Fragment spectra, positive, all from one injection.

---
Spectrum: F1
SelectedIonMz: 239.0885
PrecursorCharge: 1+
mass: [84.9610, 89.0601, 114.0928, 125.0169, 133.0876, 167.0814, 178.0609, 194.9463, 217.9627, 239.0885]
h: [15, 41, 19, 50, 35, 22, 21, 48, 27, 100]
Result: Ion formula probably C10H16NaO5+. Another ion of the same compound would help confirm this. Much of the strong signal is not assigned to this ion. Eluted at 1.5 min.

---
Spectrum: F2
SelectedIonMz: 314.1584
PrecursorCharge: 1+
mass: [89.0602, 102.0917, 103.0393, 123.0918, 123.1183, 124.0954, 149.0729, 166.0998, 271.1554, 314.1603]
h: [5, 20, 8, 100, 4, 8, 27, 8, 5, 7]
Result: Ion formula probably C15H24NO6+. The call may need more than this one scan. Much of the strong signal is not assigned to this ion. Eluted at 1.6 min.

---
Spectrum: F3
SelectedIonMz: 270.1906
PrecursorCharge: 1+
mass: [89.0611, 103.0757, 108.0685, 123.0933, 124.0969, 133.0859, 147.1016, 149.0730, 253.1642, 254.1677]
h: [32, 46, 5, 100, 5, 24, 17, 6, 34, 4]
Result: The ion is C11H28NO6+. Eluted at 1.7 min.
Peak formulas, by exact mass: m/z 89.0611 C4H9O2+ (C7H19NO4 lost) | m/z 103.0757 C5H11O2+ (C6H17NO4 lost) | m/z 147.1016 C7H15O3+ (C4H13NO3 lost) | m/z 253.1642 C11H25O6+ (NH3 lost)

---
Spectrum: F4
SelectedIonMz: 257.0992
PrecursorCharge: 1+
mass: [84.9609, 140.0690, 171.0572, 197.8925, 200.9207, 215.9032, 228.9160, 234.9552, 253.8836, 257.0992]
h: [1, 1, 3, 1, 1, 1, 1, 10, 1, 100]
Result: Ion formula probably C10H18NaO6+. Another ion of the same compound would help confirm this. Eluted at 1.6 min.

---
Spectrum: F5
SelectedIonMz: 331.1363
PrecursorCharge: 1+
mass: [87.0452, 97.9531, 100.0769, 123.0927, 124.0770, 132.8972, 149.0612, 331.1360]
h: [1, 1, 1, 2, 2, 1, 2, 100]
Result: The ion is C13H24NaO8+. Another ion of the same compound would help confirm this. Eluted at 1.8 min.

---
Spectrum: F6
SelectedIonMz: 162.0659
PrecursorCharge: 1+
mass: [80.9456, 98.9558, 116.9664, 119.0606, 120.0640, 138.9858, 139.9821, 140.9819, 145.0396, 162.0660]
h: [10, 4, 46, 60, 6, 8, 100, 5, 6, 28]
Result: Ion C8H8N3O+, likely [M+H]+ of C8H7N3O; structure open. Much of the strong signal is not assigned to this ion. Eluted at 1.9 min.

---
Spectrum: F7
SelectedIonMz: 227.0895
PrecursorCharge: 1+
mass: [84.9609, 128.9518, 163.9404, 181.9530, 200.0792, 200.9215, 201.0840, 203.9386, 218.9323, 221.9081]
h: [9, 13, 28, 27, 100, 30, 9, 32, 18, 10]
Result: Reads as inorganic or metal-containing ion. A better scan would help confirm this. Eluted at 1.8 min.

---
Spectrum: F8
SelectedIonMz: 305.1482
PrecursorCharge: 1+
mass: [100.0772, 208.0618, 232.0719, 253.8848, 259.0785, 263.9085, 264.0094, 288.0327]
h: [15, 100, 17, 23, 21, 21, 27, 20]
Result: Candidate ion formulas, none certain: C16H21N2O4+, score 0.13. By mass alone: 100.0772 C5H10NO+. Eluted at 1.9 min.

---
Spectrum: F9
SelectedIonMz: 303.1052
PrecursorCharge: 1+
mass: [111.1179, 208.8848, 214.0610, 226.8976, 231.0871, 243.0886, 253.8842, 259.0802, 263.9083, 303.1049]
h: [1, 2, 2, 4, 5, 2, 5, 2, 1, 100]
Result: Ion formula probably C11H20NaO8+. A better scan would help confirm this. Eluted at 1.6 min.

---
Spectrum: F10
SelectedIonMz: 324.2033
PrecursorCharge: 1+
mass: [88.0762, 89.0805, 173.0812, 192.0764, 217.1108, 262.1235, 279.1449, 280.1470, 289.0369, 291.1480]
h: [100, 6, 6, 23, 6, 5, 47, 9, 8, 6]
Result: Candidate ion formulas, none certain: C14H30NO7+, score 0.10. Mass differences fit C2H7N to 279.1449. By mass alone: 88.0762 C4H10NO+. Eluted at 1.9 min.

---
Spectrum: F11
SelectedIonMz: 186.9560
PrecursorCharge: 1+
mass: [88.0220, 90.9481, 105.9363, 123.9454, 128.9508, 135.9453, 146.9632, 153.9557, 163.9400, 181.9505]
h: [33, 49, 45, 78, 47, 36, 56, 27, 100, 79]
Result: Reads as inorganic or metal-containing ion. Eluted at 1.8 min.

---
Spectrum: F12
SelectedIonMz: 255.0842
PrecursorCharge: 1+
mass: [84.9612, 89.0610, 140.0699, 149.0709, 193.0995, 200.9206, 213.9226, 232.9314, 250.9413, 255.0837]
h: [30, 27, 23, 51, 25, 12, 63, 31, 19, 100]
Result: Ion formula probably C10H16NaO6+. Another ion of the same compound would help confirm this. Much of the strong signal is not assigned to this ion. Eluted at 1.5 min.

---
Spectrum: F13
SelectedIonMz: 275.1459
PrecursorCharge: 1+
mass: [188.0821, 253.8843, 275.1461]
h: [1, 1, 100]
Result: The ion is C11H24NaO6+. Another ion of the same compound would help confirm this. Eluted at 1.8 min.

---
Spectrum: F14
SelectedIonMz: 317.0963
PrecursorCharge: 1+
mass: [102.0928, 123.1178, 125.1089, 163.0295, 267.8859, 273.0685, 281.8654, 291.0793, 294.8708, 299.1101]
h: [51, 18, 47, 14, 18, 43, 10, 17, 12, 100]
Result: By mass alone: 102.0928 C5H12NO+. Eluted at 1.9 min.

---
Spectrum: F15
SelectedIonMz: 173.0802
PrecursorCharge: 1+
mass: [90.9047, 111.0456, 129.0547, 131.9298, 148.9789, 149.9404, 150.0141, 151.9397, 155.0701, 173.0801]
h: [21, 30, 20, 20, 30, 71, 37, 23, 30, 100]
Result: The ion is C8H13O4+. Much of the strong signal is not assigned to this ion. Eluted at 1.5 min.

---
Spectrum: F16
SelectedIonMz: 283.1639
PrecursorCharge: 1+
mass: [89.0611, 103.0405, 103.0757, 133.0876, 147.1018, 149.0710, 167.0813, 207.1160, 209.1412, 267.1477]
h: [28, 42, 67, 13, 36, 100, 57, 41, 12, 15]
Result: Ion formula probably C14H23N2O4+. Eluted at 1.9 min.
Peak formulas, by exact mass: m/z 103.0405 C4H7O3+ (C10H16N2O lost) | m/z 103.0757 C5H11O2+ (C9H12N2O2 lost) | m/z 147.1018 C7H15O3+ (C7H8N2O lost) | m/z 149.0710 C8H9N2O+ (C6H14O3 lost) | m/z 167.0813 C8H11N2O2+ (C6H12O2 lost)

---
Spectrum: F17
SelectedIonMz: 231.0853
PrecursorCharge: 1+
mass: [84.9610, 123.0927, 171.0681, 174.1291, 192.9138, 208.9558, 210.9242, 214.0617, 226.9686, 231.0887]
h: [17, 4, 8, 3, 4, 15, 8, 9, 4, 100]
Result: By mass alone: 123.0927 C7H11N2+. Eluted at 1.7 min.

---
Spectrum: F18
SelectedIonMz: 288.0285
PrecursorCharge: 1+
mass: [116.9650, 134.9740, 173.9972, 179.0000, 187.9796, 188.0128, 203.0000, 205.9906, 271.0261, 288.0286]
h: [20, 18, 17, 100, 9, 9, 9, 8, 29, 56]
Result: Likely iron adduct ion: FeC10H16O6+. Eluted at 1.9 min.

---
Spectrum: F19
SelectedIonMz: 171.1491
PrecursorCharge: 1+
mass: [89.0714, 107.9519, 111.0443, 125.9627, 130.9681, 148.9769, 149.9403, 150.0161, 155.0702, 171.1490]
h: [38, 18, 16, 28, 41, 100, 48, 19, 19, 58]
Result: By mass alone: 89.0714 C3H9N2O+. Eluted at 1.5 min.

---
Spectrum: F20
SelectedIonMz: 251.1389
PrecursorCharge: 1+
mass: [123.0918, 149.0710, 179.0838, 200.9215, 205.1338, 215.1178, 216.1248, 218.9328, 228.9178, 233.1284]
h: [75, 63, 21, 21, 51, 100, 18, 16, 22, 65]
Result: Ion C13H19N2O3+, likely [M+H]+ of C13H18N2O3; structure open. Eluted at 1.6 min.
Peak formulas, by exact mass: m/z 123.0918 C7H11N2+ (C6H8O3 lost) | m/z 149.0710 C8H9N2O+ (C5H10O2 lost) | m/z 205.1338 C12H17N2O+ (CH2O2 lost) | m/z 215.1178 C13H15N2O+ (2 H2O lost) | m/z 233.1284 C13H17N2O2+ (H2O lost)

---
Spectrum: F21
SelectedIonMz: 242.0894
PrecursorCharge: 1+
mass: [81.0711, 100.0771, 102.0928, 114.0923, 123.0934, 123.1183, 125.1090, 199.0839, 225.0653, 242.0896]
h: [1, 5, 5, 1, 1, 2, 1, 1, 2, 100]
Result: The ion is C11H13N3NaO2+. Another ion of the same compound would help confirm this. Eluted at 1.9 min.

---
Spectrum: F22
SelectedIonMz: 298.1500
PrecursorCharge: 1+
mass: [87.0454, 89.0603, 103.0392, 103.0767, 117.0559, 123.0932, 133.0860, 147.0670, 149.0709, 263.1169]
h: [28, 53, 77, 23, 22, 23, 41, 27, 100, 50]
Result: Ion formula probably C11H24NO8+. Another ion of the same compound would help confirm this. Eluted at 1.7 min.
Peak formulas, by exact mass: m/z 87.0454 C4H7O2+ | m/z 89.0603 C4H9O2+ | m/z 103.0392 C4H7O3+ (C7H17NO5 lost) | m/z 103.0767 C5H11O2+ (C6H13NO6 lost) | m/z 117.0559 C5H9O3+ (C6H15NO5 lost) | m/z 147.0670 C6H11O4+ (C5H13NO4 lost)

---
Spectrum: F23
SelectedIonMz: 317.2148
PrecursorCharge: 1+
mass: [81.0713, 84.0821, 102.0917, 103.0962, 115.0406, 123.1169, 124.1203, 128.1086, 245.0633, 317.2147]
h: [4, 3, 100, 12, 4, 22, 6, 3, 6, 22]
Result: Ion C16H30NO5+, likely [M+H]+ of C16H29NO5; structure open. What was isolated is the M+1 isotope of that ion. Eluted at 1.7 min.

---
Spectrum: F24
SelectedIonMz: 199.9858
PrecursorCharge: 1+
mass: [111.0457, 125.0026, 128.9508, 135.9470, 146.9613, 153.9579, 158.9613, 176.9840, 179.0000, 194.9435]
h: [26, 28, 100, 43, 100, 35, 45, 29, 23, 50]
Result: Reads as inorganic or metal-containing ion. Eluted at 1.9 min.

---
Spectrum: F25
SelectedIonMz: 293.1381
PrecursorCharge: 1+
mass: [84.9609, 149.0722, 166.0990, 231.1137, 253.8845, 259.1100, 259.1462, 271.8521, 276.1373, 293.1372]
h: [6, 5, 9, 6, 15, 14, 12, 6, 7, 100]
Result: Ion formula probably C15H18N4NaO+. Another ion of the same compound would help confirm this. Eluted at 1.6 min.

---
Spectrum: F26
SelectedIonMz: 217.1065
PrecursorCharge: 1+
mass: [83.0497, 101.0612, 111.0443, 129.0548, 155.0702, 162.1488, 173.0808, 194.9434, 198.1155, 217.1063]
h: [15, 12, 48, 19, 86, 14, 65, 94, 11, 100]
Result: The ion is C10H17O5+. A better scan would help confirm this. Eluted at 1.6 min.
Peak formulas, by exact mass: m/z 83.0497 C5H7O+ (C5H10O4 lost) | m/z 101.0612 C5H9O2+ (C5H8O3 lost) | m/z 111.0443 C6H7O2+ (C4H10O3 lost) | m/z 129.0548 C6H9O3+ (C4H8O2 lost) | m/z 173.0808 C8H13O4+ (C2H4O lost) | m/z 217.1063 C10H17O5+ precursor

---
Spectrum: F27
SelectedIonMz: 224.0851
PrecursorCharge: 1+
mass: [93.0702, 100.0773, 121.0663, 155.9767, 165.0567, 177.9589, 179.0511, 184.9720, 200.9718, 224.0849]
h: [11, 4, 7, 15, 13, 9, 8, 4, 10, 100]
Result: By mass alone: 93.0702 C7H9+. Eluted at 1.6 min.

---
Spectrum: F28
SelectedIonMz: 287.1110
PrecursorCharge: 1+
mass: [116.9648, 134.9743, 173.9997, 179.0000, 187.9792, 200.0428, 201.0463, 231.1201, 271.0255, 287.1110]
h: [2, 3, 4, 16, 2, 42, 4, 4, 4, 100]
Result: Ion C12H16N4NaO3+, likely [M+Na]+ of C12H16N4O3; structure open. Another ion of the same compound would help confirm this. Eluted at 1.8 min.
Peak formulas, by exact mass: m/z 200.0428 C8H7N3NaO2+ (C4H9NO lost) | m/z 231.1201 C10H16N4NaO+ (C2O2 lost) | m/z 287.1110 C12H16N4NaO3+ precursor

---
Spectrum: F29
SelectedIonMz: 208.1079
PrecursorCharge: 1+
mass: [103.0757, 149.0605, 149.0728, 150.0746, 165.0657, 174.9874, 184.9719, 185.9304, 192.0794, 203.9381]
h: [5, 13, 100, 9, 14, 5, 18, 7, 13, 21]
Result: Ion C10H14N3O2+, likely [M+H]+ of C10H13N3O2; structure open. Eluted at 1.7 min.
Peak formulas, by exact mass: m/z 103.0757 C5H11O2+ (C5H3N3 lost) | m/z 149.0605 C9H9O2+ (CH5N3 lost) | m/z 149.0728 C8H9N2O+ (C2H5NO lost) | m/z 165.0657 C8H9N2O2+ (C2H5N lost)

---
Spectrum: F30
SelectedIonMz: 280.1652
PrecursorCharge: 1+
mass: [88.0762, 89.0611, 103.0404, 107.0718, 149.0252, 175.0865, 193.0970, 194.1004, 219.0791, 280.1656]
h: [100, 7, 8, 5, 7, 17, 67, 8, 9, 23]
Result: Ion formula probably C14H22N3O3+. Eluted at 1.7 min.
Peak formulas, by exact mass: m/z 88.0762 C4H10NO+ (C10H12N2O2 lost) | m/z 103.0404 C4H7O3+ (C10H15N3 lost) | m/z 107.0718 C4H11O3+ (C10H11N3 lost) | m/z 149.0252 C8H5O3+ (C6H17N3 lost) | m/z 175.0865 C10H11N2O+ (C4H11NO2 lost) | m/z 193.0970 C10H13N2O2+ (C4H9NO lost) | m/z 280.1656 C14H22N3O3+ precursor

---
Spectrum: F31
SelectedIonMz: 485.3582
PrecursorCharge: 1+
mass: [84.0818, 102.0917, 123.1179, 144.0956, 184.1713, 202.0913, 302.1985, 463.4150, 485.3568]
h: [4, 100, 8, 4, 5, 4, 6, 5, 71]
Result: Likely CC1(C)CC(OC(=O)CCC(=O)OC2CC(C)(C)N(CCO)C(C)(C)C2)CC(C)(C)N1CCO (C26H48N2O6, [M+H]+). Class: Piperidines. Eluted at 1.5 min.
Chance of each structure for C26H48N2O6 [M+H]+: CC1(C)CC(OC(=O)CCC(=O)OC2CC(C)(C)N(CCO)C(C)(C)C2)CC(C)(C)N1CCO (71%) | CCON1C(C)(C)CC(OC(=O)CCC(=O)OC2CC(C)(C)N(OCC)C(C)(C)C2)CC1(C)C (4%) | something else (25%)
Peak formulas, by exact mass: m/z 84.0818 C5H10N+ tetrahydropyridinium (piperidine type) | m/z 102.0917 C5H12NO+ | m/z 123.1179 C9H15+ | m/z 184.1713 C11H22NO+ | m/z 302.1985 C15H28NO5+ (C11H21NO lost) | m/z 485.3568 C26H49N2O6+ precursor

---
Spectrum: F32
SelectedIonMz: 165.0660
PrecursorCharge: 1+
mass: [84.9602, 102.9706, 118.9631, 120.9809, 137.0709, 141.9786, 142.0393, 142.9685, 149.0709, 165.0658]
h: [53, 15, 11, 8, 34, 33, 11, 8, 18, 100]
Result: Ion formula probably C8H9N2O2+. Eluted at 1.9 min.

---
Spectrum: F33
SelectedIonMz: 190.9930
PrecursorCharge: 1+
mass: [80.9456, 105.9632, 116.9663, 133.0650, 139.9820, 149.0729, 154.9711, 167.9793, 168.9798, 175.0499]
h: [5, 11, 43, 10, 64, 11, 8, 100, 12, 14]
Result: Reads as inorganic or metal-containing ion. Eluted at 1.7 min.

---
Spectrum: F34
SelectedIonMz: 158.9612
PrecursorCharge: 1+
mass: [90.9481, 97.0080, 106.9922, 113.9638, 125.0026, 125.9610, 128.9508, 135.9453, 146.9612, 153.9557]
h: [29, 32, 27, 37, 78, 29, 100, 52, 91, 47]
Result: Reads as inorganic or metal-containing ion. Eluted at 1.8 min.

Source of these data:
Species: Homo sapiens
Acquired on: Q Exactive
Study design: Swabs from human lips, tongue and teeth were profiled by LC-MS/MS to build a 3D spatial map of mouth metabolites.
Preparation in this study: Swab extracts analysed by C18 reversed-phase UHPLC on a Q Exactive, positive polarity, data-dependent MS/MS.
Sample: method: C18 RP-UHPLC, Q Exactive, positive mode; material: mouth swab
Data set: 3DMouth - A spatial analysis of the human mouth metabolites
Tags: Human, Swab, Mouth, Teeth
